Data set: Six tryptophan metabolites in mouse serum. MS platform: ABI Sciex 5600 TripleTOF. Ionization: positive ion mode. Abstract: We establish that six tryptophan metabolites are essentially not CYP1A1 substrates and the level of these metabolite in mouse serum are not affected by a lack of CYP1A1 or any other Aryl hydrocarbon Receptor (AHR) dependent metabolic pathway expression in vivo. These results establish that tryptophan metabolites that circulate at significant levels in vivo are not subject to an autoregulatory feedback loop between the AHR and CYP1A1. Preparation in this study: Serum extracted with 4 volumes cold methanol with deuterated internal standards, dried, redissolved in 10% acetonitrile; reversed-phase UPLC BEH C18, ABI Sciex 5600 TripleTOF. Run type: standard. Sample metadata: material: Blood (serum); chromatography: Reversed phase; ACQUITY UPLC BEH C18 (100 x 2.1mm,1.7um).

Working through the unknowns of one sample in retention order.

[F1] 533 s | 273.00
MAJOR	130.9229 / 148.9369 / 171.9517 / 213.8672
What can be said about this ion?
Reads as inorganic or metal-containing ion.

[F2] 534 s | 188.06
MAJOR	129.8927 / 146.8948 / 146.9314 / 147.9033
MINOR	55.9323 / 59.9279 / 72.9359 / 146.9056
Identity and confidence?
Reads as inorganic or metal-containing ion.

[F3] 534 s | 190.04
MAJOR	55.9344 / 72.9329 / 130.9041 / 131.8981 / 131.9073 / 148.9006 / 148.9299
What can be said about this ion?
Reads as inorganic or metal-containing ion.

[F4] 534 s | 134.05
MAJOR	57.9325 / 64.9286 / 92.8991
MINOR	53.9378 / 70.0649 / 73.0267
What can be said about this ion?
Reads as inorganic or metal-containing ion. This scan alone may not settle the call.

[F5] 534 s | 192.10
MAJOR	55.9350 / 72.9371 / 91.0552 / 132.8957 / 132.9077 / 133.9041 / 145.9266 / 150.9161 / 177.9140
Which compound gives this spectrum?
Reads as inorganic or metal-containing ion. The spectrum may be mixed.

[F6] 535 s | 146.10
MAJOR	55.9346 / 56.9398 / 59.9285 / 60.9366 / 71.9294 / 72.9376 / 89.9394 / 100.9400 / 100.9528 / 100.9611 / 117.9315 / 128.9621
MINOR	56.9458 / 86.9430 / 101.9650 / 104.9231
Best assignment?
Reads as inorganic or metal-containing ion.

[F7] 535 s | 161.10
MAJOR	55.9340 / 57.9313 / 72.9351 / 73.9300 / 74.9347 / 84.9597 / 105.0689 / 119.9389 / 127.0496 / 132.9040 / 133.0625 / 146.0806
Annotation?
Reads as inorganic or metal-containing ion. This scan alone may not settle the call.

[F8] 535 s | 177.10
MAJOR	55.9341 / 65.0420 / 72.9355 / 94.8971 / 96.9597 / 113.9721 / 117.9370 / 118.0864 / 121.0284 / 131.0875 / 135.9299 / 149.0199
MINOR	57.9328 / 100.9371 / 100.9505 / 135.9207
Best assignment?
Reads as inorganic or metal-containing ion. This scan alone may not settle the call.

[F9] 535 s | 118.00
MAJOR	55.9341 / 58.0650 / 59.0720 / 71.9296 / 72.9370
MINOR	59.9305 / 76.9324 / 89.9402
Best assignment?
Reads as inorganic or metal-containing ion.

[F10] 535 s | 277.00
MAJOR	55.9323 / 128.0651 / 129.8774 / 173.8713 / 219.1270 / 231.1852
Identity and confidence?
Reads as inorganic or metal-containing ion. This scan alone may not settle the call.

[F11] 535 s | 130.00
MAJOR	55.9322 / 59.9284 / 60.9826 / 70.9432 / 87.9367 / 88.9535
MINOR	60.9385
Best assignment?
Reads as inorganic or metal-containing ion.

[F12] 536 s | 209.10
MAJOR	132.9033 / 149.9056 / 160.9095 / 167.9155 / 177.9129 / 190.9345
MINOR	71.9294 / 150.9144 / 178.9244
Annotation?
Reads as inorganic or metal-containing ion.

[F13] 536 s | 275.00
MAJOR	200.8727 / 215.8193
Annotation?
Reads as inorganic or metal-containing ion. This scan alone may not settle the call.

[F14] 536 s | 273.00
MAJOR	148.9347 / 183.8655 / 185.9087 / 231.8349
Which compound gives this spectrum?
Reads as inorganic or metal-containing ion. This scan alone may not settle the call.

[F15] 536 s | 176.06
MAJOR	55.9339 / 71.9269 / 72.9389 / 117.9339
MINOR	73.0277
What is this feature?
Reads as inorganic or metal-containing ion. This scan alone may not settle the call.

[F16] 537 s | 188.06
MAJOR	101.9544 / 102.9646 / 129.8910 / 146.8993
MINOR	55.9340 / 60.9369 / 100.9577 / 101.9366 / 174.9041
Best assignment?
Reads as inorganic or metal-containing ion.
